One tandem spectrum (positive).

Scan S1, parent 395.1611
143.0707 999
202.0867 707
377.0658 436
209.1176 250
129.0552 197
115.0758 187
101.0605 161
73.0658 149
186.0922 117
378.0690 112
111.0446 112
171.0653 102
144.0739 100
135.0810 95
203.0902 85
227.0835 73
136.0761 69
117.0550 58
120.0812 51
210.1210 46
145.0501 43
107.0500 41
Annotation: Small ions: 136.0761 C8H10NO+, 135.0810 C9H11O+, 129.0552 C6H9O3+, 120.0812 C8H10N+, 117.0550 C5H9O3+, 115.0758 C6H11O2+, 111.0446 C6H7O2+, 101.0605 C5H9O2+. Formula: undetermined. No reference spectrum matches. Retention time: 6.1 min.

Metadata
Species: Fusarium fujikuroi
MS platform: Q Exactive
Study design: Fusarium fujikuroi was grown in high- or low-nitrogen ICI medium, with or without conditioned medium from Ralstonia solanacearum GMI1000 or its ralsolamycin-deficient ΔrmyA mutant. The study asks how the bacterial lipopeptide ralsolamycin changes fungal secondary metabolite production.
Sample: medium: high-nitrogen ICI medium (60 mM NH4NO3); treatment: conditioned medium of R. solanacearum GMI1000 (ralsolamycin producer); material: culture extract
Project: Fusarium
